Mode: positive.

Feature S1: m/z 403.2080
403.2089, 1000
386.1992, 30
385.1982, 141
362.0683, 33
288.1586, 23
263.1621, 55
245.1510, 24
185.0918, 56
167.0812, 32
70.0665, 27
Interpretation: Neutral losses: H2O to 385.1982. By mass alone: 167.0812 C8H11N2O2+. Ranked ion formulas (unconfirmed): C19H27N6O4+ 0.42. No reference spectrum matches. Elutes at 269 s.

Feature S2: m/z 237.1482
237.1469, 1000 "precursor"
219.1375, 769 "C14H19O2+ loss of H2O"
197.0806, 191
196.0965, 418
191.1427, 561 "C13H19O+ loss of CH2O2"
177.1270, 146 "C12H17O+ loss of C2H4O2"
135.0802, 182 "C9H11O+"
104.9826, 170
95.0854, 184 "C7H11+"
81.0698, 161 "C6H9+"
Interpretation: Likely formula C14H20O3 ([M+H]+, ion C14H21O3+). Elutes at 269 s.

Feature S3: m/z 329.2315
311.1954, 413
293.2123, 1000
275.2004, 492 "C18H27O2+ loss of 3 H2O"
189.1633, 833
187.1477, 409
147.1165, 440 "C11H15+"
145.1008, 464 "C11H13+"
123.0437, 443 "C7H7O2+"
119.0853, 385 "C9H11+"
109.1010, 783 "C8H13+"
Interpretation: Tentative composition C18H33O5+. A better scan would help confirm this. Elutes at 270 s.

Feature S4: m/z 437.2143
437.2129, 1000 "precursor"
419.2017, 96
409.2195, 19 "C21H30N4NaO3+ loss of CO"
404.2110, 23
402.1954, 31
401.1927, 213
317.1714, 105 "C17H26NaO4+"
316.0717, 23
259.0598, 21
211.0835, 20 "C11H12N2NaO+"
Interpretation: [M+Na]+ of C22H30N4O4; probably Tentoxin, CC(C)CC1NC(=O)C(C)N(C)C(=O)CNC(=O)C(=Cc2ccccc2)N(C)C1=O or a near isomer. Likely class: Carboxylic acids and derivatives. Another ion of the same compound would help confirm this. Elutes at 271 s.

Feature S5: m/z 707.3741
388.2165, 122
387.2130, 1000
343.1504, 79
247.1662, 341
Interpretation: Ranked ion formulas (unconfirmed): C39H56NaO10+ 0.53. If right, neutral C39H56O10, [M+Na]+. If C39H56NaO10+: assigned ions: 387.2130 C21H32NaO5+, 343.1504 C18H24NaO5+, 247.1662 C14H24NaO2+. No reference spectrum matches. Elutes at 272 s.

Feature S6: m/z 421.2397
403.2077, 196
402.1953, 101
329.1931, 59 "C13H25N6O4+ loss of C3H8O3"
301.1609, 83 "C11H21N6O4+"
283.1506, 450
253.1401, 56
245.1356, 56 "C8H17N6O3+"
207.0984, 916 "C8H11N6O+"
179.1426, 230 "C12H19O+"
177.0879, 1000 "C7H9N6+"
Interpretation: [M+H]+ of C16H32N6O7, probably COCOCN(COC)c1nc(N(COC)COC)nc(N(COC)COC)n1. Likely class: Organonitrogen compounds. Elutes at 272 s.
Possible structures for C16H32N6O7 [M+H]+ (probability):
73% COCOCN(COC)c1nc(N(COC)COC)nc(N(COC)COC)n1
27% something else

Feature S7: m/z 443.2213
443.2221, 1000 "precursor"
425.2673, 199
413.2110, 104 "C15H30N6NaO6+ loss of CH2O"
407.2563, 192
383.2005, 55 "C14H28N6NaO5+ loss of C2H4O2"
381.1848, 160 "C14H26N6NaO5+ loss of C2H6O2"
311.1996, 42
207.0986, 67
177.0880, 85
85.0647, 41 "C5H9O+"
Interpretation: Ion formula C16H32N6NaO7+; adduct and structure open. A better scan would help confirm this. Elutes at 272 s.

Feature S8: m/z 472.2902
472.2894, 604 "precursor"
258.1696, 792 "C13H24NO4+"
216.1227, 1000 "C10H18NO4+"
159.0650, 216 "C7H11O4+"
123.1166, 500 "C9H15+"
102.0912, 127 "C5H12NO+"
101.0232, 168 "C4H5O3+"
97.0647, 107 "C6H9O+"
84.0806, 124 "C5H10N+"
81.0698, 194 "C6H9+"
Interpretation: Tentative composition C24H42NO8+. A better scan would help confirm this. Elutes at 273 s.

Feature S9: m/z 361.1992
361.1985, 1000 "precursor"
344.0579, 678
343.1893, 201 "C21H27O4+ loss of H2O"
201.1634, 184 "C15H21+"
187.1477, 306 "C14H19+"
145.1008, 225 "C11H13+"
123.0438, 185 "C7H7O2+"
109.1009, 182 "C8H13+"
95.0489, 172 "C6H7O+"
81.0697, 160 "C6H9+"
Interpretation: Ion formula C21H29O5+; adduct and structure open. Elutes at 274 s.

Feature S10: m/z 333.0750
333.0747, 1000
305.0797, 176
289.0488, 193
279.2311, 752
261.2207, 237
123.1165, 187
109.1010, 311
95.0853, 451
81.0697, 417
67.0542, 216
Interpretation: Ion formula C20H13O5+; adduct and structure open. A better scan would help confirm this. Elutes at 274 s.

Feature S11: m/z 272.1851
272.1854, 105 "precursor"
254.1744, 697 "C14H24NO3+ loss of H2O"
237.1671, 89
236.1640, 1000 "C14H22NO2+ loss of 2 H2O"
208.1691, 101 "C13H22NO+ loss of CH2O2 + H2O"
193.1220, 322 "C12H17O2+ loss of C2H9NO2"
151.1113, 112 "C10H15O+"
147.1164, 139 "C11H15+"
133.1009, 155 "C10H13+"
62.0601, 345 "C2H8NO+"
Interpretation: A weak lead: NAE 12:2;O2, C14H25NO4, [M+H]+. Elutes at 274 s.

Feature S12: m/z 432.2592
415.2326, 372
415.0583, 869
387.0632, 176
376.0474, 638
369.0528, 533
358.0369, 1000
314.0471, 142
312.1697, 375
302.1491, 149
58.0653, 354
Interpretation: Ion formula C22H34N5O4+; adduct and structure open. A better scan would help confirm this. Much of the strong signal is not assigned to this ion. Elutes at 275 s.

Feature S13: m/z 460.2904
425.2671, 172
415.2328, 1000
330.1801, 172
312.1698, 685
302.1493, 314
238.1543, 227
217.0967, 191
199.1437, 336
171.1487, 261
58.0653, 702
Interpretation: Neutral losses: C2H7N to 415.2328. By mass alone: 171.1487 C9H19N2O+, 58.0653 C3H8N+. Ranked ion formulas (unconfirmed): C24H38N5O4+ 0.17. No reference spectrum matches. Elutes at 275 s.

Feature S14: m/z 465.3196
465.3194, 1000 "precursor"
447.3079, 887
446.2972, 500
433.2200, 373
411.2879, 359 "C27H39O3+ loss of 3 H2O"
299.2360, 589 "C21H31O+"
281.2256, 555
269.1895, 376
113.0594, 678 "C6H9O2+"
85.0646, 765 "C5H9O+"
Interpretation: Likely formula C27H44O6 ([M+H]+, ion C27H45O6+). Elutes at 277 s.

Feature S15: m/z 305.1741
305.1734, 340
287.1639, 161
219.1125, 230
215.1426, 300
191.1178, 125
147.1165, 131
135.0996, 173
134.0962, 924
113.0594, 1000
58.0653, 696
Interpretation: Ion formula C18H25O4+; adduct and structure open. Much of the strong signal is not assigned to this ion. Elutes at 278 s.

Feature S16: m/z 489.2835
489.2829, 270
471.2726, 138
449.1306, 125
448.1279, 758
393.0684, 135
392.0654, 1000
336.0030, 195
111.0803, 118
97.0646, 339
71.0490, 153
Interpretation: Tentative composition C28H41O7+. A better scan would help confirm this. Elutes at 278 s.

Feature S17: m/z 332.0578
332.0577, 437 "precursor"
315.0502, 101
314.0471, 1000 "C16H12NO4S+ loss of H2O"
Interpretation: Tentative composition C16H14NO5S+. Elutes at 278 s.
Possible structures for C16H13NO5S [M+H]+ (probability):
17% Altenusinoide B, COc1cc(O)c(C(=O)O)c(-c2cc(O)c3ncsc3c2C)c1
10% Altenusinoide A, COc1cc(O)c(C(=O)O)c(-c2c(C)cc(O)c3ncsc23)c1
73% something else

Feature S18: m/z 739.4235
721.4129, 183 "C39H61O12+ loss of H2O"
579.3145, 108 "C31H47O10+"
271.2050, 235 "C19H27O+"
253.1945, 669 "C19H25+"
157.1008, 177 "C12H13+"
147.1165, 93 "C11H15+"
147.0648, 182 "C6H11O4+"
129.0543, 479 "C6H9O3+"
85.0282, 1000 "C4H5O2+"
71.0490, 396 "C4H7O+"
Interpretation: Tentatively CC1OC(OC2C(OC3CCC4(C)C(=CCC5C4CCC4(C)C5CC5OC6(CCC(CO)CO6)C(C)C54)C3)OC(CO)C(O)C2O)C(O)C(O)C1O or a related isomer (C39H62O13, [M+H]+). Likely class: Steroids and steroid derivatives. Elutes at 279 s.

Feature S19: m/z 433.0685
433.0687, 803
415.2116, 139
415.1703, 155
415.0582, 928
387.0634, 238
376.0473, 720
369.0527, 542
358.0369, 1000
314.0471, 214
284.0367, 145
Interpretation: Likely iron adduct ion: FeC18H21N2O7+. Elutes at 279 s.

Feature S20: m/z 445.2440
427.2828, 343
409.2724, 646
402.2565, 134
401.2533, 1000 "C22H33N4O3+ loss of CO2"
384.2270, 428 "C22H30N3O3+ loss of CH3NO2"
288.1587, 273 "C17H22NO3+"
166.0971, 391 "C8H12N3O+"
112.0867, 162 "C5H10N3+"
72.0807, 140 "C4H10N+"
70.0650, 254 "C4H8N+"
Interpretation: Tentative composition C23H33N4O5+. Elutes at 280 s.

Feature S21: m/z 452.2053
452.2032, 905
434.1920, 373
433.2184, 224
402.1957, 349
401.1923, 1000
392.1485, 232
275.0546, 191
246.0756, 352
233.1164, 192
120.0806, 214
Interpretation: Ion formula C26H30NO6+; adduct and structure open. A better scan would help confirm this. Elutes at 282 s.

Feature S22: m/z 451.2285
451.2281, 325 "precursor"
434.1885, 41
433.2184, 180 "C22H34NaO7+ loss of H2O"
402.1958, 138
401.1923, 1000
273.0753, 34
246.0757, 33
Interpretation: Tentative composition C22H36NaO8+. Elutes at 283 s.

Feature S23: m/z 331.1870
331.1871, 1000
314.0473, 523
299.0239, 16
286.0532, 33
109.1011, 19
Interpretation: Ion formula C18H28NaO4+; adduct and structure open. Another ion of the same compound would help confirm this. Elutes at 286 s.

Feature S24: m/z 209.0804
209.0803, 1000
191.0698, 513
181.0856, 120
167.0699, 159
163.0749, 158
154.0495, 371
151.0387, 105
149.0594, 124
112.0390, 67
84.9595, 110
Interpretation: Neutral losses: H2O to 191.0698, C2H2O to 167.0699, CH2O2 to 163.0749, C2H4O2 to 149.0594. By mass alone: 154.0495 C7H8NO3+. Formula: undetermined. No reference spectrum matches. Elutes at 288 s.

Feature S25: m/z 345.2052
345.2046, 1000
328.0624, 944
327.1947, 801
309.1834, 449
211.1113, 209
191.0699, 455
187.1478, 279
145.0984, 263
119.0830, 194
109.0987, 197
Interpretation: Ion formula C21H29O4+; adduct and structure open. A better scan would help confirm this. Elutes at 290 s.

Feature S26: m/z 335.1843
335.1836, 577 "precursor"
317.1739, 360 "C19H25O4+ loss of H2O"
285.1479, 394 "C18H21O3+ loss of CH6O2"
267.1375, 414 "C18H19O2+ loss of CH8O3"
257.1531, 338 "C17H21O2+ loss of C2H6O3"
257.0804, 1000
181.1221, 387 "C11H17O2+"
163.1114, 591 "C11H15O+"
123.0438, 560 "C7H7O2+"
95.0490, 414 "C6H7O+"
Interpretation: Likely formula C19H26O5 ([M+H]+, ion C19H27O5+). Elutes at 292 s.

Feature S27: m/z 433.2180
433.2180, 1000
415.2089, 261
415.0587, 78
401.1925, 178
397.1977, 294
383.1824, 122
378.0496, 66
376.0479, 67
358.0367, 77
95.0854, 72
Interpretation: Neutral losses: CH4O to 401.1925, 2 H2O to 397.1977. By mass alone: 95.0854 C7H11+. Formula: undetermined. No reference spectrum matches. Elutes at 292 s.

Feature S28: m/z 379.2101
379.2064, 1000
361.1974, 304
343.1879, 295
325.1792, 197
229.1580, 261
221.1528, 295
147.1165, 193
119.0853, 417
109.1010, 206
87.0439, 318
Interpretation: Neutral losses: 3 H2O to 325.1792. By mass alone: 147.1165 C11H15+, 119.0853 C9H11+, 109.1010 C8H13+, 87.0439 C4H7O2+. Formula: undetermined. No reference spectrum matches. Elutes at 293 s.

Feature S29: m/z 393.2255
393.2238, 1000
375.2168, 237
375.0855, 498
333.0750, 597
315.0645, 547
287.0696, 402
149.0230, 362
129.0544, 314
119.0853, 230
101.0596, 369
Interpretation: By mass alone: 129.0544 C6H9O3+, 119.0853 C9H11+, 101.0596 C5H9O2+. Formula: undetermined. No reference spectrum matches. Elutes at 293 s.

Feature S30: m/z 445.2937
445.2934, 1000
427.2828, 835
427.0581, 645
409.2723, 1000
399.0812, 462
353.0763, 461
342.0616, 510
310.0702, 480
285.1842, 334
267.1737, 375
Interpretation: Likely formula C27H40O5 ([M+H]+, ion C27H41O5+). Elutes at 295 s.

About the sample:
Source: Alternaria
Mass spectrometer: Q Exactive
Preparation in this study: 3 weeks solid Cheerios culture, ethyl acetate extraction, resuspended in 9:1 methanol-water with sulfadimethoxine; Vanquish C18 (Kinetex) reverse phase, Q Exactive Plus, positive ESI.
Material: fungal culture extract
Method: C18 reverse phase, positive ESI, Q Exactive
Time: 3 weeks
Extract: ethyl acetate
Project: Chemical and Genetic Fungal Diversity
Tags: LCMS, ALTERNARIA
